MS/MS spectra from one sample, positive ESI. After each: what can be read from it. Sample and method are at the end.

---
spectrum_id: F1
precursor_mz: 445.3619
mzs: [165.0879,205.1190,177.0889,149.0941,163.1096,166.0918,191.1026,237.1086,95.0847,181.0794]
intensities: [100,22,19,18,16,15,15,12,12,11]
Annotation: Ion formula C29H49O3+; adduct and structure open. This scan alone may not settle the call. Much of the strong signal is not assigned to this ion. Eluted at 8.2 min.

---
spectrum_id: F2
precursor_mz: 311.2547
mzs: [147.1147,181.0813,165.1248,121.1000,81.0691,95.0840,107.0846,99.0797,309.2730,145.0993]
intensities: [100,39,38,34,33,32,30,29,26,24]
annotation: ["C11H15+",null,"C11H17O+","C9H13+","C6H9+","C7H11+","C8H11+","C6H11O+",null,"C11H13+"]
Annotation: A weak lead: FA 18:2;O methyl ester, C19H34O3, [M+H]+. (p = 0.53). Eluted at 8.0 min.

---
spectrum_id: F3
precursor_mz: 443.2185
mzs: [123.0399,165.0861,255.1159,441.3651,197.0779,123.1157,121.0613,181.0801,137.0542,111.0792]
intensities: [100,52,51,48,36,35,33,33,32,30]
annotation: ["C5H8NaO2+","C8H14NaO2+","C11H20NaO5+",null,null,"C9H15+","C6H10NaO+",null,null,null]
Annotation: Ion formula probably C20H36NaO9+. This scan alone may not settle the call. (p = 0.62). Eluted at 8.9 min.

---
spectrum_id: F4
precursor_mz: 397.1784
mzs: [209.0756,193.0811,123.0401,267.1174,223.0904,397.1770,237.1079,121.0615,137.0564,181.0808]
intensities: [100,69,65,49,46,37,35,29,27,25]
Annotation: Not annotated. Eluted at 8.9 min.

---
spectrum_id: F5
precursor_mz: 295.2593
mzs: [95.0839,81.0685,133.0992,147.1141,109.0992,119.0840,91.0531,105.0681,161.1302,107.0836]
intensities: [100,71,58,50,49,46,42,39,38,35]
annotation: ["C7H11+","C6H9+","C10H13+","C11H15+","C8H13+","C9H11+","C7H7+","C8H9+","C12H17+","C8H11+"]
Annotation: Probably FA 18:2 methyl ester, C19H34O2, as [M+H]+. (p = 0.79). Eluted at 9.0 min.

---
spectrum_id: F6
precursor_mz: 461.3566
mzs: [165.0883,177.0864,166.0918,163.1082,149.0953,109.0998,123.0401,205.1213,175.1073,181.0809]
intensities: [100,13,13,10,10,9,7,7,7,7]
annotation: ["C10H13O2+",null,null,null,"C10H13O+","C8H13+",null,"C13H17O2+",null,null]
Annotation: Ion formula probably C29H49O4+. This scan alone may not settle the call. (p = 0.81). Eluted at 7.4 min.
Candidates for C29H48O4 [M+H]+, with the chance of each: 13'-carboxy-alpha-tocopherol, Cc1c(C)c2c(c(C)c1O)CCC(C)(CCCC(C)CCCC(C)CCCC(C)C(=O)O)O2 (0.29); none of these (0.71)

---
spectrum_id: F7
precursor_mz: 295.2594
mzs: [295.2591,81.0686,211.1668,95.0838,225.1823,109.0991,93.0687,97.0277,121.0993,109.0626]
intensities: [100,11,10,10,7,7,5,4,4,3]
annotation: ["C19H35O2+ precursor","C6H9+","C13H23O2+ (loss of C6H12)","C7H11+","C14H25O2+ (loss of C5H10)","C8H13+","C7H9+","C5H5O2+","C9H13+","C7H9O+"]
Annotation: Ion formula probably C19H35O2+. This scan alone may not settle the call. (p = 0.75). Eluted at 7.5 min.

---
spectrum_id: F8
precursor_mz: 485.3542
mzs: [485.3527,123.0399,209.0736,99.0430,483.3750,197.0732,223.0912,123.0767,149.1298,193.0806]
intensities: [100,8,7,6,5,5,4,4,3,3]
annotation: ["C29H50NaO4+ precursor","C5H8NaO2+",null,"C5H7O2+",null,null,"C10H16NaO4+","C6H12NaO+",null,"C9H14NaO3+"]
Annotation: C29H50NaO4+; most likely C29H50O4 as [M+Na]+. No structure assigned. Another ion of the same compound would help confirm this. (p = 0.77). Eluted at 8.2 min.

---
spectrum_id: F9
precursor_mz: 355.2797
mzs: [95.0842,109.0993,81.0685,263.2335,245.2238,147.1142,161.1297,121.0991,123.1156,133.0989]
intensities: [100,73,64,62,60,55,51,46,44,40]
annotation: ["C7H11+","C8H13+","C6H9+","C18H31O+ (loss of C3H8O3)","C18H29+","C11H15+","C12H17+","C9H13+","C9H15+","C10H13+"]
Annotation: C21H39O4+; most likely C21H38O4 as [M+H]+. No structure assigned. (p = 0.95). Eluted at 7.5 min.

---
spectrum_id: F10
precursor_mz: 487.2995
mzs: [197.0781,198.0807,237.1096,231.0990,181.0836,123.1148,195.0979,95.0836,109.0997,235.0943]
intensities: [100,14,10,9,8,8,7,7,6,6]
annotation: ["C10H13O4+",null,"C13H17O4+","C14H15O3+","C10H13O3+","C9H15+",null,"C7H11+","C8H13+","C13H15O4+"]
Annotation: Ion formula probably C29H43O6+. (p = 0.75). Eluted at 7.9 min.

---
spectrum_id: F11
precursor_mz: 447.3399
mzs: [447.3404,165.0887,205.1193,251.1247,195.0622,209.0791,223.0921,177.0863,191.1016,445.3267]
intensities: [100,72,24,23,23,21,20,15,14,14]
annotation: ["C26H48NaO4+ precursor",null,null,"C12H20NaO4+",null,null,"C10H16NaO4+","C9H14NaO2+","C10H16NaO2+",null]
Annotation: Ion formula probably C26H48NaO4+. This scan alone may not settle the call. (p = 0.81). Eluted at 8.2 min.
Candidates for C26H48O4 [M+Na]+, with the chance of each: DINCH, CC(C)CCCCCCOC(=O)C1CCCCC1C(=O)OCCCCCCC(C)C (0.17); none of these (0.83)

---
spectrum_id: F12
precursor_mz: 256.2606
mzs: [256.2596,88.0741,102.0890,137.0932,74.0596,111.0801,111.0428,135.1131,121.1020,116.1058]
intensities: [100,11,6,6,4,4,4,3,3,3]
annotation: ["C16H34NO+ precursor","C4H10NO+","C5H12NO+",null,"C3H8NO+","C7H11O+",null,null,"C9H13+","C6H14NO+"]
Annotation: C16H34NO+; most likely C16H33NO as [M+H]+. No structure assigned. Likely class: Fatty Acyls. (p = 0.87). Eluted at 7.8 min.
Candidates for C16H33NO [M+H]+, with the chance of each: Palmitamide, CCCCCCCCCCCCCCCC(N)=O (0.17); none of these (0.83)

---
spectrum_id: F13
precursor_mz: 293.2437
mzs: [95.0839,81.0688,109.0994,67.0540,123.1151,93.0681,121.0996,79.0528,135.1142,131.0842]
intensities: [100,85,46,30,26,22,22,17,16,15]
annotation: ["C7H11+","C6H9+","C8H13+","C5H7+","C9H15+","C7H9+","C9H13+","C6H7+","C10H15+","C10H11+"]
Annotation: A weak lead: FA 18:3 methyl ester, C19H32O2, [M+H]+. (p = 0.82). Eluted at 8.6 min.

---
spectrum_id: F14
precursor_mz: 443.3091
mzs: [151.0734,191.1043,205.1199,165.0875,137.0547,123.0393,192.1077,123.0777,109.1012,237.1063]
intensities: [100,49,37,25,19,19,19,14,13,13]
annotation: ["C9H11O2+","C12H15O2+","C13H17O2+",null,null,null,null,null,"C8H13+",null]
Annotation: Ion formula probably C28H43O4+. This scan alone may not settle the call. (p = 0.72). Eluted at 7.8 min.
Candidates for C28H42O4 [M+H]+, with the chance of each: CC(=CCCC(C)=CCCC1(C)CCc2cc(O)c(C)c(C)c2O1)CCC=C(CO)CO (0.10); COc1cc(C)c2c(c1)CCC(C)(CCC=C(C)CCC=C(C)CCCC(C)C(=O)O)O2 (0.08); CC(=CCCC1(C)CCc2c(C)c(O)cc(C)c2O1)CCC=C(C)CCCC(C)C(=O)O (0.08); Maesol, COc1cc(CCCCCCCCCCCCc2cc(O)c(C)c(OC)c2)cc(O)c1C (0.06); CC(C)=CC(O)C(O)C(C)=CCCC(C)=CCCC1(C)CCc2cc(O)c(C)c(C)c2O1 (0.03); none of these (0.65)

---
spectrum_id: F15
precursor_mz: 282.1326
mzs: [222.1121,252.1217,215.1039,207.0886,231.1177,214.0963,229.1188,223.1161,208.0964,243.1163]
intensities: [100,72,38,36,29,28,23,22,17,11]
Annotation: Mass differences fit CH2O to 252.1217, C2H4O2 to 222.1121. Eluted at 7.8 min.

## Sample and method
Organism or sample type: Mus musculus
Acquired on: maXis
Preparation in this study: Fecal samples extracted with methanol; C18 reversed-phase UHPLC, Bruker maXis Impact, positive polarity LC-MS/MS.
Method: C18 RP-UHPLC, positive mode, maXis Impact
Extract: methanol
Material: feces
Study: SEED Mouse Fecal
Tags: mouse, fecal, SEED
